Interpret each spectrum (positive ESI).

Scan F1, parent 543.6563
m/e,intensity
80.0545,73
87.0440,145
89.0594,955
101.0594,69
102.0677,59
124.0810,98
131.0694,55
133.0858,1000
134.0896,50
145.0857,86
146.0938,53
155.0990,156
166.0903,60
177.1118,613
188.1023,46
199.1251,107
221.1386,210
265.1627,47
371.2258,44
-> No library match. Formula: undetermined. Fragments with one fitting formula: 145.0857 C7H13O3+, 133.0858 C6H13O3+, 101.0594 C5H9O2+, 89.0594 C4H9O2+, 87.0440 C4H7O2+. Commonly read as 133.0858 (polyethylene glycol unit), 89.0594 (polyethylene glycol unit), though other structures fit. Retention time: 3.9 min.

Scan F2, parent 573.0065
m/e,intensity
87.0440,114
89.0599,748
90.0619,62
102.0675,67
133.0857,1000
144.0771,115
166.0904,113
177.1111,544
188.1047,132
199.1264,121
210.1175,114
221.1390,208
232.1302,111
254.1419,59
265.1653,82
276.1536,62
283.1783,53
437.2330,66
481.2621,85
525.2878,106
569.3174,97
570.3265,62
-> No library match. Formula: undetermined. Fragments with one fitting formula: 133.0857 C6H13O3+, 89.0599 C4H9O2+, 87.0440 C4H7O2+. Commonly read as 133.0857 (polyethylene glycol unit), 89.0599 (polyethylene glycol unit), though other structures fit. Retention time: 3.9 min.

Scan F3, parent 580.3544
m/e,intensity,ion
80.0545,63,
87.0443,141,C4H7O2+
89.0595,1000,C4H9O2+
90.0627,59,
133.0854,962,C6H13O3+
145.0856,79,C7H13O3+
155.0990,89,
166.0913,103,
175.0959,94,C8H15O4+
177.1117,508,C8H17O4+
188.1032,150,
199.1252,113,
210.1180,62,
221.1393,167,
232.1301,68,
243.1505,66,
254.1438,89,
265.1639,65,C12H25O6+
481.2595,59,
525.2850,108,
537.2898,69,
569.3157,78,
-> [M+NH4]+ of C24H50O14; a weak lead is OCCOCCOCCOCCOCCOCCOOCCOCCOCCOCCOCCOCCO or something close to it. Class: Organooxygen compounds. Estimated probability 0.51. Retention time: 4.0 min.
Ranked candidates for C24H50O14 [M+NH4]+: 0.18 OCCOCCOCCOCCOCCOCCOOCCOCCOCCOCCOCCOCCO; 0.07 OCCOCCOCCOCCOCCOCCOCCOCCOCCOCCOCCOCCOO; 0.75 other

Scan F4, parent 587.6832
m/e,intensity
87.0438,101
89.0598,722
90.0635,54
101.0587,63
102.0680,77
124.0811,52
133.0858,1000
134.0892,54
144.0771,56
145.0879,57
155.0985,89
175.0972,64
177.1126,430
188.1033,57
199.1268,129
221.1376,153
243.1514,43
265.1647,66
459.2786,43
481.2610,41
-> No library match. Formula: undetermined. Fragments with one fitting formula: 133.0858 C6H13O3+, 89.0598 C4H9O2+, 87.0438 C4H7O2+. Commonly read as 133.0858 (polyethylene glycol unit), 89.0598 (polyethylene glycol unit), though other structures fit. Retention time: 4.0 min.

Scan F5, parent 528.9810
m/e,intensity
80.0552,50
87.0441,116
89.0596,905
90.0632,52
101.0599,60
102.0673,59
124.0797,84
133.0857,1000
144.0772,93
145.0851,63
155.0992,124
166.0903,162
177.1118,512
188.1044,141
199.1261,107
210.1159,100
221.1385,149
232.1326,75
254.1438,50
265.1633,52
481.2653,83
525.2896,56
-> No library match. Formula: undetermined. Fragments with one fitting formula: 133.0857 C6H13O3+, 101.0599 C5H9O2+, 89.0596 C4H9O2+, 87.0441 C4H7O2+. Commonly read as 133.0857 (polyethylene glycol unit), 89.0596 (polyethylene glycol unit), though other structures fit. Retention time: 3.9 min.

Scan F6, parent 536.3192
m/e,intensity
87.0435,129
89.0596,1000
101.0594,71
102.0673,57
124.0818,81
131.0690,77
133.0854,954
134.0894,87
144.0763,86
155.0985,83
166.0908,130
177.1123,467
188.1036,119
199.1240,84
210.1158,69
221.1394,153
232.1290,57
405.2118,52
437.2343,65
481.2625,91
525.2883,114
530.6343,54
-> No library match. Formula: undetermined. Fragments with one fitting formula: 144.0763 C5H10N3O2+, 101.0594 C5H9O2+, 89.0596 C4H9O2+, 87.0435 C4H7O2+. Commonly read as 89.0596 (polyethylene glycol unit), though other structures fit. Retention time: 3.9 min.

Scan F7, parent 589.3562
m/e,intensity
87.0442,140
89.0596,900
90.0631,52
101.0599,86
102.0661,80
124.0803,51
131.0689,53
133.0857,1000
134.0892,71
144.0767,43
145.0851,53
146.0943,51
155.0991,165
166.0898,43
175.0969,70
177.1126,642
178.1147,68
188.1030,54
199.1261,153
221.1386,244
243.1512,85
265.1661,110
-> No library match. Formula: undetermined. Fragments with one fitting formula: 133.0857 C6H13O3+, 101.0599 C5H9O2+, 89.0596 C4H9O2+, 87.0442 C4H7O2+. Commonly read as 133.0857 (polyethylene glycol unit), 89.0596 (polyethylene glycol unit), though other structures fit. Retention time: 4.0 min.

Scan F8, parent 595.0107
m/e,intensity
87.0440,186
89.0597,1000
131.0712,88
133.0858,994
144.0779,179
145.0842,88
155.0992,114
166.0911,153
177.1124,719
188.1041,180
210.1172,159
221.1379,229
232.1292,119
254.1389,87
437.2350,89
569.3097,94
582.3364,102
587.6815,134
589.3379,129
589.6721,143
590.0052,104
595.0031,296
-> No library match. Formula: undetermined. Fragments with one fitting formula: 133.0858 C6H13O3+, 89.0597 C4H9O2+, 87.0440 C4H7O2+. Commonly read as 133.0858 (polyethylene glycol unit), 89.0597 (polyethylene glycol unit), though other structures fit. Retention time: 4.0 min.

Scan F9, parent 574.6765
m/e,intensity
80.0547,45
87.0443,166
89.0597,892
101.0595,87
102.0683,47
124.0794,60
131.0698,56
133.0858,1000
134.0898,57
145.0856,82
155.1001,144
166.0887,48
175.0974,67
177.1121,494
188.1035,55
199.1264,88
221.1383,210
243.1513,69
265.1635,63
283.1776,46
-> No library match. Formula: undetermined. Fragments with one fitting formula: 145.0856 C7H13O3+, 133.0858 C6H13O3+, 101.0595 C5H9O2+, 89.0597 C4H9O2+, 87.0443 C4H7O2+. Commonly read as 133.0858 (polyethylene glycol unit), 89.0597 (polyethylene glycol unit), though other structures fit. Retention time: 4.0 min.

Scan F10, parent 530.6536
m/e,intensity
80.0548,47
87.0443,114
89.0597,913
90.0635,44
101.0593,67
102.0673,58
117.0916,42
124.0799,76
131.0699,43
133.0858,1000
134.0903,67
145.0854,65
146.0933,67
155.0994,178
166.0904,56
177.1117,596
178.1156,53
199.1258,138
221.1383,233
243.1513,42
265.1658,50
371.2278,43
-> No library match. Formula: undetermined. Fragments with one fitting formula: 133.0858 C6H13O3+, 101.0593 C5H9O2+, 89.0597 C4H9O2+, 87.0443 C4H7O2+. Commonly read as 133.0858 (polyethylene glycol unit), 89.0597 (polyethylene glycol unit), though other structures fit. Retention time: 3.9 min.

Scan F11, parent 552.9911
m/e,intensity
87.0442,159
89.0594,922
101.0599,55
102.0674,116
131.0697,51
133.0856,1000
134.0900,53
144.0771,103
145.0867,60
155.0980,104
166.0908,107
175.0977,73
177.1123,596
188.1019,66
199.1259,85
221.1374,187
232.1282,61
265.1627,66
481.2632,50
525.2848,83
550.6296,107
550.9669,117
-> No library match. Formula: undetermined. Fragments with one fitting formula: 133.0856 C6H13O3+, 101.0599 C5H9O2+, 89.0594 C4H9O2+, 87.0442 C4H7O2+. Commonly read as 133.0856 (polyethylene glycol unit), 89.0594 (polyethylene glycol unit), though other structures fit. Retention time: 3.9 min.

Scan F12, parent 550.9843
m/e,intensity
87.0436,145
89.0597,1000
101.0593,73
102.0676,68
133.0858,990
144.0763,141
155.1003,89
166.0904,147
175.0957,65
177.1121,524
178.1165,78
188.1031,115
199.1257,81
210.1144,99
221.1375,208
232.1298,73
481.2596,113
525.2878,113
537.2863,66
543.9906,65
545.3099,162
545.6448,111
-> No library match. Formula: undetermined. Fragments with one fitting formula: 144.0763 C5H10N3O2+, 133.0858 C6H13O3+, 101.0593 C5H9O2+, 89.0597 C4H9O2+, 87.0436 C4H7O2+. Commonly read as 133.0858 (polyethylene glycol unit), 89.0597 (polyethylene glycol unit), though other structures fit. Retention time: 3.9 min.

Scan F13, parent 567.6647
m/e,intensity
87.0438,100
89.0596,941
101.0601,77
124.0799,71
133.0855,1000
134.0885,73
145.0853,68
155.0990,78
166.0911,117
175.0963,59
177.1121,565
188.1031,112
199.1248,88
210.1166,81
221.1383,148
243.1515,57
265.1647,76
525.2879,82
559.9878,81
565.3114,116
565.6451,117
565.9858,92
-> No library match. Formula: undetermined. Fragments with one fitting formula: 133.0855 C6H13O3+, 101.0601 C5H9O2+, 89.0596 C4H9O2+, 87.0438 C4H7O2+. Commonly read as 133.0855 (polyethylene glycol unit), 89.0596 (polyethylene glycol unit), though other structures fit. Retention time: 3.9 min.

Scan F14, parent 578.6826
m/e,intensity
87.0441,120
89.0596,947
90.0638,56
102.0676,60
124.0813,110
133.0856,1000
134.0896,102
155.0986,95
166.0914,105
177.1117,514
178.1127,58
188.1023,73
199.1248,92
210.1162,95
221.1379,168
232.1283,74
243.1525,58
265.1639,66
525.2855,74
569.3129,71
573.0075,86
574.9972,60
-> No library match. Formula: undetermined. Fragments with one fitting formula: 133.0856 C6H13O3+, 89.0596 C4H9O2+, 87.0441 C4H7O2+. Commonly read as 133.0856 (polyethylene glycol unit), 89.0596 (polyethylene glycol unit), though other structures fit. Retention time: 4.0 min.

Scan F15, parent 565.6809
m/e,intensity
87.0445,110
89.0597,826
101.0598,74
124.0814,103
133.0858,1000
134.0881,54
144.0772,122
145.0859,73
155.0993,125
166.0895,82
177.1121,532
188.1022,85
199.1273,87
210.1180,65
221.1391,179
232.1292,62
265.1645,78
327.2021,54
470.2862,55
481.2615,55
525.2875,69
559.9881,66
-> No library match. Formula: undetermined. Fragments with one fitting formula: 145.0859 C7H13O3+, 133.0858 C6H13O3+, 101.0598 C5H9O2+, 89.0597 C4H9O2+, 87.0445 C4H7O2+. Commonly read as 133.0858 (polyethylene glycol unit), 89.0597 (polyethylene glycol unit), though other structures fit. Retention time: 4.0 min.

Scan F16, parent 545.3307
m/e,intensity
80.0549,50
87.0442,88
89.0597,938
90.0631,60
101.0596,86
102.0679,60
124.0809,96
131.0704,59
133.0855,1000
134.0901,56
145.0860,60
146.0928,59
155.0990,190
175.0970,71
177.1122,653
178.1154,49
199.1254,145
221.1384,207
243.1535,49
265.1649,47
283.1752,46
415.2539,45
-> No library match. Formula: undetermined. Fragments with one fitting formula: 145.0860 C7H13O3+, 133.0855 C6H13O3+, 131.0704 C6H11O3+, 101.0596 C5H9O2+, 89.0597 C4H9O2+, 87.0442 C4H7O2+. Commonly read as 133.0855 (polyethylene glycol unit), 89.0597 (polyethylene glycol unit), though other structures fit. Retention time: 3.9 min.

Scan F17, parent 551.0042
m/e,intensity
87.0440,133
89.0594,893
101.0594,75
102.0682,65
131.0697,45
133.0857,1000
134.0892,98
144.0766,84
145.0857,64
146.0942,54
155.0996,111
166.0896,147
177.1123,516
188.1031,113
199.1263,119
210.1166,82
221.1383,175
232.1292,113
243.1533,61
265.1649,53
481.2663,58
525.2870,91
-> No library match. Formula: undetermined. Fragments with one fitting formula: 145.0857 C7H13O3+, 133.0857 C6H13O3+, 101.0594 C5H9O2+, 89.0594 C4H9O2+, 87.0440 C4H7O2+. Commonly read as 133.0857 (polyethylene glycol unit), 89.0594 (polyethylene glycol unit), though other structures fit. Retention time: 3.9 min.

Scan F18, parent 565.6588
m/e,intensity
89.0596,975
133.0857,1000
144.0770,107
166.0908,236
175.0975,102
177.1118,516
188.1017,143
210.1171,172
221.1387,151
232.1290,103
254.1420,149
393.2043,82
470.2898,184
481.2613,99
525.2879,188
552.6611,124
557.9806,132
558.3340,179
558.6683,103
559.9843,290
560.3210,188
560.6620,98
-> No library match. Formula: undetermined. Fragments with one fitting formula: 133.0857 C6H13O3+, 89.0596 C4H9O2+. Commonly read as 133.0857 (polyethylene glycol unit), 89.0596 (polyethylene glycol unit), though other structures fit. Retention time: 3.9 min.

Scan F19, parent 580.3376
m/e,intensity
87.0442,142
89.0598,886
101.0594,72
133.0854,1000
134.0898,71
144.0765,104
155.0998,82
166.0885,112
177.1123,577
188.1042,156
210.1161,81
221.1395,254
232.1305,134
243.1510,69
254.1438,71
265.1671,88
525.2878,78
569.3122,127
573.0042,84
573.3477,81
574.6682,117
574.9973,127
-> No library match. Formula: undetermined. Fragments with one fitting formula: 144.0765 C5H10N3O2+, 101.0594 C5H9O2+, 89.0598 C4H9O2+, 87.0442 C4H7O2+. Commonly read as 89.0598 (polyethylene glycol unit), though other structures fit. Retention time: 4.0 min.

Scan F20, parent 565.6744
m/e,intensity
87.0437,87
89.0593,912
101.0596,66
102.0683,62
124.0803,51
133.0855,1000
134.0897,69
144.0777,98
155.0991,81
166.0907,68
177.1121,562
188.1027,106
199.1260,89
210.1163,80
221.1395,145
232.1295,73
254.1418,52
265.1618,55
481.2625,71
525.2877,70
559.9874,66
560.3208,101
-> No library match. Formula: undetermined. Fragments with one fitting formula: 133.0855 C6H13O3+, 101.0596 C5H9O2+, 89.0593 C4H9O2+, 87.0437 C4H7O2+. Commonly read as 133.0855 (polyethylene glycol unit), 89.0593 (polyethylene glycol unit), though other structures fit. Retention time: 3.9 min.

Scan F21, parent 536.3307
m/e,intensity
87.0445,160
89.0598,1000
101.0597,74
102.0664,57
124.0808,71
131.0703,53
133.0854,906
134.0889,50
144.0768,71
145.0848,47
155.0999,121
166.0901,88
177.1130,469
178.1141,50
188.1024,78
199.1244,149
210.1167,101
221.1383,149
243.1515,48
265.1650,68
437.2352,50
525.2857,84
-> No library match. Formula: undetermined. Fragments with one fitting formula: 131.0703 C6H11O3+, 101.0597 C5H9O2+, 89.0598 C4H9O2+, 87.0445 C4H7O2+. Commonly read as 89.0598 (polyethylene glycol unit), though other structures fit. Retention time: 3.9 min.

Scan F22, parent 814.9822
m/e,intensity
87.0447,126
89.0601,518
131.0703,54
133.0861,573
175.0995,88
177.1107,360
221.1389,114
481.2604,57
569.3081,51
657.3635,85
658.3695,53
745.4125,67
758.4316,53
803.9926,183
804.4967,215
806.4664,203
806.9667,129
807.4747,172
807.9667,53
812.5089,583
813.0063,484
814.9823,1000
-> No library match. Formula: undetermined. Fragments with one fitting formula: 133.0861 C6H13O3+, 131.0703 C6H11O3+, 89.0601 C4H9O2+. Commonly read as 133.0861 (polyethylene glycol unit), 89.0601 (polyethylene glycol unit), though other structures fit. Retention time: 3.9 min.

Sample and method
Organism or sample type: Homo sapiens
Acquired on: maXis
Study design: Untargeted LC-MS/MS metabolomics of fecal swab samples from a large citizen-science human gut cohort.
This injection: material: feces; extract: 90% ethanol, resuspended in 50% methanol; clinical group: unhealthy (not otherwise specified)
Dataset: AmericanGut3K dataset
Tags: Fecal
